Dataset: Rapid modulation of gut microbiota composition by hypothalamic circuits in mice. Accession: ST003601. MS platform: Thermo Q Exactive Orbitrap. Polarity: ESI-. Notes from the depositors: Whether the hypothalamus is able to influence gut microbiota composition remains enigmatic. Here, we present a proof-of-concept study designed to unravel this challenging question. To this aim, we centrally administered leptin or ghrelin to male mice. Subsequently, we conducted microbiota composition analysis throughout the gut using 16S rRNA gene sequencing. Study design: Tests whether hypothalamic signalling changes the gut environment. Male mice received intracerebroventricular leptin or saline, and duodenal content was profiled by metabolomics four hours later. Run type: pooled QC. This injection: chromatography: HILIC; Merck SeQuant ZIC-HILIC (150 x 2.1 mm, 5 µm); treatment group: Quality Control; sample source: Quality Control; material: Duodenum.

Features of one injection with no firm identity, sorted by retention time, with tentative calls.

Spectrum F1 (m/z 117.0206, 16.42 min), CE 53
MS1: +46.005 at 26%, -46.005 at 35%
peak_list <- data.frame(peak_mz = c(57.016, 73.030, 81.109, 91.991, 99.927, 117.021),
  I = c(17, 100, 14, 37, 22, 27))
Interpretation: Best ion formula, uncertain: C5HN4-. This ion alone may not settle the call.

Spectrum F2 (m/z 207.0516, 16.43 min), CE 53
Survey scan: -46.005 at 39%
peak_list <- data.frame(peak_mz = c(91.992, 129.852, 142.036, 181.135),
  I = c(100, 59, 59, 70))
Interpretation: Best ion formula, uncertain: C7H11O7-. This scan alone may not settle the call. Much of the strong signal is not assigned to this ion.

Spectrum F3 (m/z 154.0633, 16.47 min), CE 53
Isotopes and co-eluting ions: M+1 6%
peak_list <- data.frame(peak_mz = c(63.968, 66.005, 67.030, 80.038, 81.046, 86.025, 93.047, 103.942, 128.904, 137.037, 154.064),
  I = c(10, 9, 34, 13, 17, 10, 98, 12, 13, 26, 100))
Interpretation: Precursor loses NH3 to 137.037. Low-mass fragments fit 86.025 C3H4NO2-, 81.046 C4H5N2-, 67.030 C3H3N2-.

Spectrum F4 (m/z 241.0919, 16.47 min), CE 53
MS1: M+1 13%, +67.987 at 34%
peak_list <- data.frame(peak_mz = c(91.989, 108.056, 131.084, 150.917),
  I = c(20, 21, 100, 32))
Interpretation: Best ion formula, uncertain: C7H14N4NaO4-. This ion alone may not settle the call. Estimated probability 0.80.
Assigned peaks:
  131.084 C5H11N2O2-
  108.056 C5H6N3-

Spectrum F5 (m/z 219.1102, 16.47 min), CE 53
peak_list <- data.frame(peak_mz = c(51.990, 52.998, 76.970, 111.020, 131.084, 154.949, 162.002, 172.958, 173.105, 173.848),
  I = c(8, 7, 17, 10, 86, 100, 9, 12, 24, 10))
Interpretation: Best ion formula, uncertain: C7H15N4O4-. This scan alone may not settle the call. Much of the strong signal is not assigned to this ion. The spectrum may be mixed.

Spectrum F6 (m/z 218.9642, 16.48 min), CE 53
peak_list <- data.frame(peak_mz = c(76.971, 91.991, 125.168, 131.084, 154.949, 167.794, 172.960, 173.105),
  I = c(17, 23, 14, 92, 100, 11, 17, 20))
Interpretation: Best ion formula, uncertain: C3H7O7S2-. This scan alone may not settle the call. Much of the strong signal is not assigned to this ion. The spectrum may be mixed.

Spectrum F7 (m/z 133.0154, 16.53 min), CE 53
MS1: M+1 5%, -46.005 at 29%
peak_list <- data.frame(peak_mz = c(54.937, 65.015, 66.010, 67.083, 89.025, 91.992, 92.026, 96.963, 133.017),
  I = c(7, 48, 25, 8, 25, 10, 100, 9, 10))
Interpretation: Best ion formula, uncertain: C5HN4O-.

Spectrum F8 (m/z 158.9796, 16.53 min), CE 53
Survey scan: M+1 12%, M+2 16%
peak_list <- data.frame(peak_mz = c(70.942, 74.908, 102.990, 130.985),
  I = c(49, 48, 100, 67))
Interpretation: Reads as inorganic or metal-containing ion. Estimated probability 0.65.

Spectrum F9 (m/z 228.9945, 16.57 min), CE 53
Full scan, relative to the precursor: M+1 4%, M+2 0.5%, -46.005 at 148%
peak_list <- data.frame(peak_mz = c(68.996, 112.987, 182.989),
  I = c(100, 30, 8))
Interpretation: Best ion formula, uncertain: C4H3F6O4-. Estimated probability 0.84.
Assigned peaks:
  182.989 C3HF6O2- (loss of CH2O2)
  68.996 CF3-

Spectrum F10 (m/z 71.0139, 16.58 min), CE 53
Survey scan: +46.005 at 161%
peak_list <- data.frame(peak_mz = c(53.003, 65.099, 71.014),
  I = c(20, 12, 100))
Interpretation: Best ion formula, uncertain: C3H3O2-. Possibly formed in the source. Estimated probability 0.77.
Assigned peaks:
  71.014 precursor
  53.003 C3HO- (loss of H2O)

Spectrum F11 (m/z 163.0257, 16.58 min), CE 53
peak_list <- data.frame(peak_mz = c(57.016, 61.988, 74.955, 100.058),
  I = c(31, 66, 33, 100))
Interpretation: Best ion formula, uncertain: C6H3N4O2-. This scan alone may not settle the call. Much of the strong signal is not assigned to this ion. The spectrum may be mixed.

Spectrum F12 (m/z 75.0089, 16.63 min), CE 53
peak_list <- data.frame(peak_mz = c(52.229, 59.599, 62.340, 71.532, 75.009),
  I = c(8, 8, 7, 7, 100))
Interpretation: Ion formula C2H3O3-; adduct and structure open. This scan alone may not settle the call.

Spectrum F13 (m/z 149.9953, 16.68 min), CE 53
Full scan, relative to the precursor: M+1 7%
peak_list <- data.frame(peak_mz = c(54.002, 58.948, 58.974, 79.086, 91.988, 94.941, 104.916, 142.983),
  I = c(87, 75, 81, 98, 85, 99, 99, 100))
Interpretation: Reads as inorganic or metal-containing ion. Estimated probability 0.65.

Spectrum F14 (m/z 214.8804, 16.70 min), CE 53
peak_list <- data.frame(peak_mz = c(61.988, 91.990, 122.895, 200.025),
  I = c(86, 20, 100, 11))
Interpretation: Reads as inorganic or metal-containing ion. This scan alone may not settle the call. Estimated probability 0.78.

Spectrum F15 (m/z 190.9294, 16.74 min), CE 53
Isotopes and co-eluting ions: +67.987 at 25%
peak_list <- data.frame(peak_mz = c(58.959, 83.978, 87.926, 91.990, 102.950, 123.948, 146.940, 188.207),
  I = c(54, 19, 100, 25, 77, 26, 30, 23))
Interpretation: Reads as inorganic or metal-containing ion. Estimated probability 0.80.
